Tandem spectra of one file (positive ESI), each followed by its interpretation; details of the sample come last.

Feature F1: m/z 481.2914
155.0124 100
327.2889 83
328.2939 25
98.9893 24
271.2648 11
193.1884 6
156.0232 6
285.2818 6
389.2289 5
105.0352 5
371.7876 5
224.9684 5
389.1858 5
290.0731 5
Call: A weak lead: LPG 17:0, C23H47O9P, [M+H-H2O]+. Another ion of the same compound would help confirm this. Eluted at 6.4 min.
Annotated peaks: 105.0352 C7H5O+; 271.2648 C17H35O2+; 285.2818 C18H37O2+; 327.2889 C20H39O3+; 389.2289 C16H38O8P+ (C7H8 lost)

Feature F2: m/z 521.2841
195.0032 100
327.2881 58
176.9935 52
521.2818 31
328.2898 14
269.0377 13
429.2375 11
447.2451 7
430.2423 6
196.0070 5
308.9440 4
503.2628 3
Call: A weak lead: LPG 17:0, C23H47O9P, [M+Na]+. Another ion of the same compound would help confirm this. Eluted at 6.4 min.
Annotated peaks: 176.9935 C3H7NaO5P+; 195.0032 C3H9NaO6P+; 327.2881 C20H39O3+; 521.2818 precursor

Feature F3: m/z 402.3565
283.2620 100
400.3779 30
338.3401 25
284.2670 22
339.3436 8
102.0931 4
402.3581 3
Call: [M]+ of C23H48NO4; a weak lead is 2-hexadecanoyloxyethyl-bis(2-hydroxyethyl)-methylazanium, CCCCCCCCCCCCCCCC(=O)OCC[N+](C)(CCO)CCO or something close to it. This scan alone may not settle the call. Eluted at 6.4 min.
Structure candidates, most likely first: 2-hexadecanoyloxyethyl-bis(2-hydroxyethyl)-methylazanium, CCCCCCCCCCCCCCCC(=O)OCC[N+](C)(CCO)CCO as [M]+: 0.64; 2-[2-[2-(methylamino)ethoxy]ethoxy]ethyl hexadecanoate, CCCCCCCCCCCCCCCC(=O)OCCOCCOCCNC as [M+H]+: 0.05; none of these: 0.31
Annotated peaks: 102.0931 C5H12NO+; 283.2620 C18H35O2+; 338.3401 C22H44NO+ (CH2O2 + H2O lost); 402.3581 precursor

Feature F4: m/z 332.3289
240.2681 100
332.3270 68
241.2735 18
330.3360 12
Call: Tentative formulas, best first: C23H42N+ 0.54. Eluted at 6.5 min.

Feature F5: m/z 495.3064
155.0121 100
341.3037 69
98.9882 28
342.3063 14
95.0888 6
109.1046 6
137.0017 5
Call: Best ion formula, uncertain: C24H48O8P+. Eluted at 6.6 min.
Annotated peaks: 341.3037 C21H41O3+

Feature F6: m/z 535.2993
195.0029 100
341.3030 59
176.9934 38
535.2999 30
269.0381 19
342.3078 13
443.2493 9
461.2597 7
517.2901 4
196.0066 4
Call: Probably LPG 18:0, C24H49O9P, as [M+Na]+. Eluted at 6.7 min.
Annotated peaks: 176.9934 C3H7NaO5P+; 195.0029 C3H9NaO6P+; 341.3030 C21H41O3+; 535.2999 precursor

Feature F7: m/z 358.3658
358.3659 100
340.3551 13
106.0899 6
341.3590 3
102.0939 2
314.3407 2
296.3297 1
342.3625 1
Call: The ion is C22H48NO2+. This scan alone may not settle the call. Eluted at 6.7 min.

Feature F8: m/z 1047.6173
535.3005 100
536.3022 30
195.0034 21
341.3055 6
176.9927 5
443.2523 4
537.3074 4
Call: Best ion formula, uncertain: C48H98NaO18P2+. Some main peaks are unassigned, so the spectrum may be mixed. Eluted at 6.7 min.

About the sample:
Species: Bacillus subtilis
MS platform: maXis
Run details: strain: EA-CB0015; genotype: morphotype S
Project: Morphotypes of Bacillus subtilis EA-CB0015
